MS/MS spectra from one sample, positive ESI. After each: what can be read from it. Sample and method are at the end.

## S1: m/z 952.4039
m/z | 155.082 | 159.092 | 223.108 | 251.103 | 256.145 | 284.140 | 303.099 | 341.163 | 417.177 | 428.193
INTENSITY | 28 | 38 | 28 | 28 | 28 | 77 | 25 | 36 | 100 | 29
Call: Small ions: 159.092 C10H11N2+. Commonly read as 159.092 (tryptophan immonium), though other structures fit. tR 212 s.

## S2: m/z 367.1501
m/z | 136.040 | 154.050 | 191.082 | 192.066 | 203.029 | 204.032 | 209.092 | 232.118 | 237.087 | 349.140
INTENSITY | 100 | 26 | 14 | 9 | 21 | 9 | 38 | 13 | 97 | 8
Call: Best ion formula, uncertain: C17H23N2O7+. (p = 0.84). tR 212 s.
Fragment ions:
  136.040 C7H6NO2+
  154.050 C7H8NO3+
  191.082 C10H11N2O2+
  192.066 C10H10NO3+
  209.092 C10H13N2O3+
  232.118 C10H18NO5+
  237.087 C11H13N2O4+
  349.140 C17H21N2O6+

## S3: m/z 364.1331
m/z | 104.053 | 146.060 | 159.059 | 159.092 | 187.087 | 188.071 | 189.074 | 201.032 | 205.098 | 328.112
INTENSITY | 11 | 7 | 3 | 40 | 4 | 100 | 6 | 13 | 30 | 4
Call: [M+H]+ of C17H21N3O4S; a weak lead is CSCCC(NC=O)C(=O)NC(Cc1c[nH]c2ccccc12)C(=O)O or something close to it. (p = 0.59). tR 215 s.
Ranked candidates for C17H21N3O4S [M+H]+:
  CSCCC(NC=O)C(=O)NC(Cc1c[nH]c2ccccc12)C(=O)O 59%
  not listed 41%
Fragment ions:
  104.053 C4H10NS+
  146.060 C9H8NO+
  159.092 C10H11N2+
  187.087 C11H11N2O+
  188.071 C11H10NO2+
  205.098 C11H13N2O2+
  328.112 C17H18N3O2S+

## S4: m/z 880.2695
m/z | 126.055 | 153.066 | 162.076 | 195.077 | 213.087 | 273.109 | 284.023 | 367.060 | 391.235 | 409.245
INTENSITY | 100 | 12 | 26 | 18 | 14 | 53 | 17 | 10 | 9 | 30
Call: Small ions: 126.055 C6H8NO2+. tR 215 s.

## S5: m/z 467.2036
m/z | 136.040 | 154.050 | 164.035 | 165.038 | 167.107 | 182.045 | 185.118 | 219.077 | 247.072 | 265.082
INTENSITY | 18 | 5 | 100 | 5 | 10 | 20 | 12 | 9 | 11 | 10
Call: Best ion formula, uncertain: C22H31N2O9+. This ion alone may not settle the call. (p = 0.64). tR 216 s.
Fragment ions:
  136.040 C7H6NO2+
  154.050 C7H8NO3+
  164.035 C8H6NO3+
  167.107 C10H15O2+
  182.045 C8H8NO4+
  185.118 C10H17O3+
  219.077 C11H11N2O3+
  247.072 C12H11N2O4+
  265.082 C12H13N2O5+

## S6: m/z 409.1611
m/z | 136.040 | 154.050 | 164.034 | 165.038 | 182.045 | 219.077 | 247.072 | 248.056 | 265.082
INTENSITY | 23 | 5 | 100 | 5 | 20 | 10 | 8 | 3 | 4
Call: [M+H]+ of C19H24N2O8; a weak lead is CCC1C(=O)OC(C)C(NC(=O)c2cccc(NC=O)c2O)C(=O)OC(C)C1O or something close to it. Likely class: Benzene and substituted derivatives. (p = 0.52). tR 221 s.
Ranked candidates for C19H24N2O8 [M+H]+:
  CCC1C(=O)OC(C)C(NC(=O)c2cccc(NC=O)c2O)C(=O)OC(C)C1O 36%
  CCC1OC(=O)C(NC(=O)c2cccc(NC=O)c2O)C(C)OC(=O)C(C)C1O (in silico) 3%
  not listed 61%
Fragment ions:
  136.040 C7H6NO2+
  154.050 C7H8NO3+
  164.034 C8H6NO3+
  182.045 C8H8NO4+
  219.077 C11H11N2O3+
  247.072 C12H11N2O4+
  265.082 C12H13N2O5+

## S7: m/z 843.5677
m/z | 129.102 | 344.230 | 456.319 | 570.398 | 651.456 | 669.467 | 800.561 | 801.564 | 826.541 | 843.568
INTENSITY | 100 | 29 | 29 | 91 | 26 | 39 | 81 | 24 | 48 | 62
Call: Losses from the precursor: NH3 to 826.541, HNCO to 800.561. Small ions: 129.102 C6H13N2O+. tR 222 s.

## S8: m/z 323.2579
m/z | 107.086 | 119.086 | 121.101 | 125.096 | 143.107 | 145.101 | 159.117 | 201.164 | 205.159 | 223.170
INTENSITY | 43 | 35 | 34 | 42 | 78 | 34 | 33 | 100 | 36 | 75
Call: Ion formula C20H35O3+; adduct and structure open. (p = 1.00). tR 223 s.
Fragment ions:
  107.086 C8H11+
  119.086 C9H11+
  121.101 C9H13+
  125.096 C8H13O+
  143.107 C8H15O2+
  145.101 C11H13+
  159.117 C12H15+
  205.159 C14H21O+
  223.170 C14H23O2+

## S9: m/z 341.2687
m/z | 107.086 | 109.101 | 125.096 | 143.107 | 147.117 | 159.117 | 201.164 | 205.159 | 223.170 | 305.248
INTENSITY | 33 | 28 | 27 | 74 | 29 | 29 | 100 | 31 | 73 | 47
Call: Best ion formula, uncertain: C20H37O4+. (p = 0.84). tR 223 s.
Fragment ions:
  107.086 C8H11+
  109.101 C8H13+
  125.096 C8H13O+
  143.107 C8H15O2+
  147.117 C11H15+
  159.117 C12H15+
  223.170 C14H23O2+
  305.248 C20H33O2+

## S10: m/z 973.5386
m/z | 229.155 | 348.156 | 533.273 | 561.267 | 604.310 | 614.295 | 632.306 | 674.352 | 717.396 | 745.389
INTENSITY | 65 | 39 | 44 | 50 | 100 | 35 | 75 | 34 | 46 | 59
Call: Not annotated. tR 223 s.

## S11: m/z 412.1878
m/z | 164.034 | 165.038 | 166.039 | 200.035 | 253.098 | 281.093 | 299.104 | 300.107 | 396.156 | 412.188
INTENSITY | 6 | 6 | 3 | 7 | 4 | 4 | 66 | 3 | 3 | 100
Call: Ion C17H31N3NaO5S+, likely [M+Na]+ of C17H31N3O5S; structure open. This ion alone may not settle the call. (p = 0.88). tR 224 s.
Fragment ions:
  164.034 C8H6NO3+
  200.035 C6H11NNaO3S+
  253.098 C10H18N2NaO2S+
  281.093 C11H18N2NaO3S+
  299.104 C11H20N2NaO4S+
  396.156 C16H27N3NaO5S+
  412.188 C17H31N3NaO5S+ (precursor)

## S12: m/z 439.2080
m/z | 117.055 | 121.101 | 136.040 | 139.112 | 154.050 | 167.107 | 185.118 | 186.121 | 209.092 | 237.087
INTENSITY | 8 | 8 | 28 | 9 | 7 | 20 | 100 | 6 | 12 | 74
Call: Ranked ion formulas (unconfirmed): C21H31N2O8+ 0.36. Small ions: 154.050 C7H8NO3+, 139.112 C9H15O+, 121.101 C9H13+, 117.055 C5H9O3+. tR 227 s.

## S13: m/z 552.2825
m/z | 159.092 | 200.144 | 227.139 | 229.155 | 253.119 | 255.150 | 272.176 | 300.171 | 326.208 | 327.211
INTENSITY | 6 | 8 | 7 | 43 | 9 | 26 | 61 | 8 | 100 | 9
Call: Best ion formula, uncertain: C29H38N5O6+. (p = 0.78). tR 230 s.
Fragment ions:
  159.092 C10H11N2+
  200.144 C14H18N+
  227.139 C11H19N2O3+
  229.155 C11H21N2O3+
  253.119 C12H17N2O4+
  255.150 C16H19N2O+
  272.176 C16H22N3O+
  300.171 C17H22N3O2+
  326.208 C16H28N3O4+

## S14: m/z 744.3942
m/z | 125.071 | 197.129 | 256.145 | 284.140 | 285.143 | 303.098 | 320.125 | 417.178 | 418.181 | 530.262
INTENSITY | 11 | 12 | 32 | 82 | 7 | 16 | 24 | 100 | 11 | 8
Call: Small ions: 125.071 C6H9N2O+. tR 230 s.

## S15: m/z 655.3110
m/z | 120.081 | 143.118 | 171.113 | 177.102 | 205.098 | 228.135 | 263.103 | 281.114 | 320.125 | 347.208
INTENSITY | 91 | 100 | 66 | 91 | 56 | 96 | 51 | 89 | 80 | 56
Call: Small ions: 143.118 C7H15N2O+, 120.081 C8H10N+. Commonly read as 120.081 (phenylalanine immonium), though other structures fit. tR 232 s.

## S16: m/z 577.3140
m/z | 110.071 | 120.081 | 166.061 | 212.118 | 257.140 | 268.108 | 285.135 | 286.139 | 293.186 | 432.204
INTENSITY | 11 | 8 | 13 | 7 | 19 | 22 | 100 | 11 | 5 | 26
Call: Small ions: 120.081 C8H10N+. tR 233 s.

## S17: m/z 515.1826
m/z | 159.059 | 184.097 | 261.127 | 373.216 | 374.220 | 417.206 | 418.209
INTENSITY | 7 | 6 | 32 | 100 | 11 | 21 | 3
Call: Ranked ion formulas (unconfirmed): C19H36N2O10PS+ 0.43. Losses from the precursor: H3PO4 to 417.206. tR 233 s.

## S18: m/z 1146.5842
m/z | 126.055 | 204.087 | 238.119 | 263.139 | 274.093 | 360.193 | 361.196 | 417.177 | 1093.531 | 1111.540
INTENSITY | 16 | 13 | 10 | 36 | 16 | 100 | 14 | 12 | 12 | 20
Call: Small ions: 126.055 C6H8NO2+. tR 237 s.

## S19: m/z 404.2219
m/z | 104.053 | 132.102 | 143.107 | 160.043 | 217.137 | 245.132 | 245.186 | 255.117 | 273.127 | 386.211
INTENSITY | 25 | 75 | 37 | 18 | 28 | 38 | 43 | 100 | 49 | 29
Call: [M+H]+ of C18H33N3O5S; a weak lead is CSCCC(NC=O)C(=O)NC(CC(C)C)C(=O)NC(CC(C)C)C(=O)O or something close to it. (p = 0.51). tR 243 s.
Fragment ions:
  104.053 C4H10NS+
  132.102 C6H14NO2+
  143.107 C8H15O2+
  160.043 C6H10NO2S+
  217.137 C10H21N2OS+
  245.132 C11H21N2O2S+
  245.186 C12H25N2O3+
  255.117 C12H19N2O2S+
  273.127 C12H21N2O3S+
  386.211 C18H32N3O4S+

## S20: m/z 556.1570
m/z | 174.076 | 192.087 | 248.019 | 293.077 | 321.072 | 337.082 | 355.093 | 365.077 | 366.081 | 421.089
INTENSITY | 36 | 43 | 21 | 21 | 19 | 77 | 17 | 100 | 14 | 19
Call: Ranked ion formulas (unconfirmed): C24H31NO12P+ 0.38; C26H26N3O11+ 0.14; C29H27NNaO9+ 0.13. tR 244 s.

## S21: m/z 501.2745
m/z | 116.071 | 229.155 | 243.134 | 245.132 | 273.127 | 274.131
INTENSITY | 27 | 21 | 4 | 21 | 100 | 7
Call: Ranked ion formulas (unconfirmed): C31H37N2O4+ 0.45. Small ions: 116.071 C5H10NO2+. tR 248 s.

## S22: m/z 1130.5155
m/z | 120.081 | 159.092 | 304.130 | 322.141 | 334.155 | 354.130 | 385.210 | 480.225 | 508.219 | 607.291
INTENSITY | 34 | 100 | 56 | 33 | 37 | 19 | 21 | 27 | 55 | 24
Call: Small ions: 159.092 C10H11N2+, 120.081 C8H10N+. Commonly read as 159.092 (tryptophan immonium), 120.081 (phenylalanine immonium), though other structures fit. tR 249 s.

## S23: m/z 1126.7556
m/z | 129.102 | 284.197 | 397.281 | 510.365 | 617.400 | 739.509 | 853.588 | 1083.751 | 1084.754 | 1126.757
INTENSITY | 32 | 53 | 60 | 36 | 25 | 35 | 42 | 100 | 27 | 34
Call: Losses from the precursor: HNCO to 1083.751. Small ions: 129.102 C6H13N2O+. tR 251 s.

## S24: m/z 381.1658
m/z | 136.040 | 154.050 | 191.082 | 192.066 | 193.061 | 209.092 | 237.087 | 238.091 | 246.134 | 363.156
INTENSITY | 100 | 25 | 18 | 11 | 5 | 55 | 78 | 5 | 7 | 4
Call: Best ion formula, uncertain: C18H25N2O7+. (p = 0.81). tR 252 s.
Fragment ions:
  136.040 C7H6NO2+
  154.050 C7H8NO3+
  191.082 C10H11N2O2+
  192.066 C10H10NO3+
  193.061 C9H9N2O3+
  209.092 C10H13N2O3+
  237.087 C11H13N2O4+
  246.134 C11H20NO5+
  363.156 C18H23N2O6+

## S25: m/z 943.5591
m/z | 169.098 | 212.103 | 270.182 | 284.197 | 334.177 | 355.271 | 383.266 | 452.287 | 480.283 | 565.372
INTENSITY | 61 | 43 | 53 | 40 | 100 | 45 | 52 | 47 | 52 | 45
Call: Unassigned. tR 254 s.

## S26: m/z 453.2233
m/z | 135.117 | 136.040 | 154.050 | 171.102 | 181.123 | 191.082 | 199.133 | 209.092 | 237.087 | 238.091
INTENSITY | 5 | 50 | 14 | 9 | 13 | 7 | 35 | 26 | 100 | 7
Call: Best ion formula, uncertain: C21H30N6NaO4+. This ion alone may not settle the call. (p = 0.54). tR 255 s.
Fragment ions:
  135.117 C10H15+
  136.040 C7H6NO2+
  154.050 C7H8NO3+
  171.102 C9H15O3+
  181.123 C11H17O2+
  191.082 C10H11N2O2+
  199.133 C11H19O3+
  209.092 C10H13N2O3+

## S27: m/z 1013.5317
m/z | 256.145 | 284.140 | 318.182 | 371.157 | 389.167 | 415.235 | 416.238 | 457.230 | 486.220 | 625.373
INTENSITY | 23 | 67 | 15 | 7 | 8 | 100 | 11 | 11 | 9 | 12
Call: Best ion formula, uncertain: C48H73N10O14+. This ion alone may not settle the call. (p = 0.64). tR 257 s.
Fragment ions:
  256.145 C15H18N3O+
  284.140 C16H18N3O2+
  318.182 C17H24N3O3+

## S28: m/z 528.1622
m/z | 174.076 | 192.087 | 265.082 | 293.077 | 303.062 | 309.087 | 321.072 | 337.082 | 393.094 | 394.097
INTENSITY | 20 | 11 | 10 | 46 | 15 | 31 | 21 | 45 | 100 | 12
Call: Best ion formula, uncertain: C28H27NNaO8+. This ion alone may not settle the call. (p = 0.68). tR 258 s.
Fragment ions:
  174.076 C7H12NO4+
  192.087 C7H14NO5+
  265.082 C15H14NaO3+
  293.077 C16H14NaO4+
  303.062 C17H12NaO4+
  309.087 C20H14NaO2+
  321.072 C17H14NaO5+
  337.082 C21H14NaO3+
  393.094 C20H18NaO7+

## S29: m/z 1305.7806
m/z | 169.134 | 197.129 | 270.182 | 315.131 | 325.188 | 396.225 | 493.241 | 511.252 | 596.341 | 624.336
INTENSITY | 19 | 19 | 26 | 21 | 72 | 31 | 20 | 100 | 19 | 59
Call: Small ions: 169.134 C9H17N2O+. tR 258 s.

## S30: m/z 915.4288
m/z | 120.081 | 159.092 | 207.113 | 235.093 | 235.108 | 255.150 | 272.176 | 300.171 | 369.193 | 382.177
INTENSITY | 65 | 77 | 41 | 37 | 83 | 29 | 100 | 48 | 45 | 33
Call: Small ions: 159.092 C10H11N2+, 120.081 C8H10N+. Commonly read as 159.092 (tryptophan immonium), 120.081 (phenylalanine immonium), though other structures fit. tR 259 s.

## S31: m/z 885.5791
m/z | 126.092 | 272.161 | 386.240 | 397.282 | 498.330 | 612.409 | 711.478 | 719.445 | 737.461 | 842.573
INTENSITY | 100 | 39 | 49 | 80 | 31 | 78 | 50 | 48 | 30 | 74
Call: Losses from the precursor: HNCO to 842.573. Small ions: 126.092 C7H12NO+. tR 260 s.

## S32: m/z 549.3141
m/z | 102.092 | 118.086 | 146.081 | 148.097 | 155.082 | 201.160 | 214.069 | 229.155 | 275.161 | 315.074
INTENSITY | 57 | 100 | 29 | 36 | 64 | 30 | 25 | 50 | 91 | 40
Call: Possibly a dimer of the ion at 275.161. Small ions: 155.082 C7H11N2O2+, 148.097 C6H14NO3+, 146.081 C6H12NO3+, 118.086 C5H12NO2+, 102.092 C5H12NO+. tR 261 s.

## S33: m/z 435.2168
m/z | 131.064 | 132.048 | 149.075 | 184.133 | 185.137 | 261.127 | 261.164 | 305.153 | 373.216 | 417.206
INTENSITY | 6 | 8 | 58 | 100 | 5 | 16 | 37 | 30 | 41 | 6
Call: Ranked ion formulas (unconfirmed): C19H35N2O7S+ 0.08. tR 261 s.

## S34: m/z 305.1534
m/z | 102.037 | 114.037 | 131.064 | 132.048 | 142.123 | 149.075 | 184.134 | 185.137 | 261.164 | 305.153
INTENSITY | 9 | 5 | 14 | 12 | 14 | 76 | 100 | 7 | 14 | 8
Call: Ranked ion formulas (unconfirmed): C13H25N2O4S+ 0.82. The first would be C13H24N2O4S as [M+H]+. Assuming C13H25N2O4S+: main product ions: 261.164 C12H25N2O2S+, 184.134 C10H18NO2+, 149.075 C5H13N2OS+, 142.123 C8H16NO+, 132.048 C5H10NOS+, 131.064 C5H11N2S+, 114.037 C5H8NS+, 102.037 C4H8NS+. Losses from the precursor: CO2 to 261.164. tR 262 s.

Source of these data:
Source: Streptomyces sp.
MS platform: Q Exactive
Extract: methanol
Time: 14 days
Medium: ISP-2 agar
Method: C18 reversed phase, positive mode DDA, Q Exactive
Material: culture extract
Study: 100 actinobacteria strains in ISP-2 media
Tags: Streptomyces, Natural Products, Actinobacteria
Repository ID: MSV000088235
